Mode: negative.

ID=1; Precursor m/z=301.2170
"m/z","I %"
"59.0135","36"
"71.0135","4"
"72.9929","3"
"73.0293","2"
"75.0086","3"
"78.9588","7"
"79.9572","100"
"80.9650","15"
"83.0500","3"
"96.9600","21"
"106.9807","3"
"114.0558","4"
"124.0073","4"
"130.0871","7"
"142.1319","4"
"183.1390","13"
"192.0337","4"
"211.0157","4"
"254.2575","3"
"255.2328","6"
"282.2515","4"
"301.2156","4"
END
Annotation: Tentative composition C20H29O2-. Some main peaks are unassigned, so the spectrum may be mixed. Elutes at 4.2 min. CE 77.

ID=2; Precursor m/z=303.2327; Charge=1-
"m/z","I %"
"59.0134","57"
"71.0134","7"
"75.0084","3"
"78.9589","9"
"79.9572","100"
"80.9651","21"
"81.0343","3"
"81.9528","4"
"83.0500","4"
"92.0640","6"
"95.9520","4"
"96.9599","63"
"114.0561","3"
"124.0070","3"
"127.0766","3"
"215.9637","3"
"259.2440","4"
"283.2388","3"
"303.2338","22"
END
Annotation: Tentative composition C20H31O2-. Some main peaks are unassigned, so the spectrum may be mixed. Elutes at 4.2 min. CE 77.

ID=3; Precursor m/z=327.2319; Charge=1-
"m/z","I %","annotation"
"59.0134","100","C2H3O2-"
"63.9619","5",""
"69.0343","6","C4H5O-"
"71.0135","8","C3H3O2-"
"74.0244","10",""
"79.9572","28",""
"80.9651","10",""
"83.0501","7","C5H7O-"
"85.0295","9","C4H5O2-"
"92.0628","7",""
"92.0679","7",""
"96.9600","13",""
"114.0556","7",""
"116.0717","5",""
"125.0974","5","C8H13O-"
"135.1179","9","C10H15-"
"139.1125","6","C9H15O-"
"171.1024","19",""
"183.1392","9","C11H19O2-"
"211.1338","8",""
"229.1435","5",""
"281.2487","9",""
END
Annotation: Tentative composition C22H31O2-. This spectrum alone may not be enough to confirm it. Estimated probability 0.52. Elutes at 4.2 min. CE 77.

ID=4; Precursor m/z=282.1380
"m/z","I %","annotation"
"65.9299","5",""
"79.9572","100",""
"81.9527","5",""
"92.0657","13",""
"95.9522","63",""
"96.9599","76","HO4S-"
"165.8176","5",""
"179.9570","5",""
"190.8664","5",""
"259.1369","6",""
"282.1383","75","precursor"
END
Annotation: Tentative composition C11H24NO5S-. Estimated probability 0.61. The spectrum may be mixed. Elutes at 4.2 min. CE 77.

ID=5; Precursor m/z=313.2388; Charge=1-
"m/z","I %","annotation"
"59.0135","10","C2H3O2-"
"79.9571","53",""
"80.9650","8",""
"81.0344","6","C5H5O-"
"96.9600","16",""
"99.0815","7","C6H11O-"
"119.0502","4","C8H7O-"
"123.0451","12","C7H7O2-"
"127.1128","7","C8H15O-"
"129.0921","5","C7H13O2-"
"130.0874","4",""
"139.1129","6","C9H15O-"
"155.1076","12","C9H15O2-"
"171.1025","21","C9H15O3-"
"183.1387","11","C11H19O2-"
"201.1133","11","C10H17O4-"
"250.2252","4",""
"277.2174","5","C18H29O2- (loss of 2 H2O)"
"295.2278","33","C18H31O3- (loss of H2O)"
"296.2317","7",""
"311.2227","5",""
"313.2383","100","precursor"
END
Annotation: Ion formula C18H33O4-; adduct and structure open. Estimated probability 1.00. Elutes at 4.2 min. CE 77.

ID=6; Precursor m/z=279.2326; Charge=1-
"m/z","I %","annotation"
"59.0134","1","C2H3O2-"
"71.0135","1","C3H3O2-"
"92.0636","2","C7H8-•"
"92.0687","1",""
"261.2208","1",""
"262.2279","1",""
"279.2329","100","precursor"
END
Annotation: Likely formula C18H32O2 ([M-H]-, ion C18H31O2-). Estimated probability 0.94. Elutes at 4.2 min. CE 77.

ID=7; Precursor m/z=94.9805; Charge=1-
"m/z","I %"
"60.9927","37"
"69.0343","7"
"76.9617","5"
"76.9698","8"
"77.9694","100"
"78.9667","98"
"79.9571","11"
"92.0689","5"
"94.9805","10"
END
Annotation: Likely inorganic or metal-containing ion. Estimated probability 0.80. Elutes at 4.1 min. CE 77.

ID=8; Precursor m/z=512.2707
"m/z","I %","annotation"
"56.9206","4",""
"59.0135","4","C2H3O2-"
"78.9589","17",""
"79.9572","100",""
"80.9650","18","HO3S-"
"81.9532","3",""
"83.0500","4",""
"95.9522","4",""
"96.9600","94","HO4S-"
"98.9558","6",""
"106.9807","10","C2H3O3S-"
"114.0560","5","C5H8NO2-"
"124.0073","18","C2H6NO3S-"
"152.9957","7",""
"255.2328","9","C16H31O2-"
"282.1382","10","C11H24NO5S-"
"283.1432","2",""
"283.2644","9","C18H35O2-"
"284.2676","3",""
"437.2361","4","C24H37O5S- (loss of C2H5NO2)"
"451.3291","3",""
"512.2681","86","precursor"
END
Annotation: Likely formula C26H43NO7S ([M-H]-, ion C26H42NO7S-). Estimated probability 0.78. Elutes at 4.1 min. CE 77.

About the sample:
Species named by the depositors: Mus musculus
Acquired on: Thermo Q Exactive Orbitrap
Run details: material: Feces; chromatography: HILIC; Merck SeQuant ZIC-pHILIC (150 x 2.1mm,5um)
Data set: Human to mouse microbiota transfer model demonstrates disease-modifying effects of the short-chain fatty acid biotherapy modified microbiota
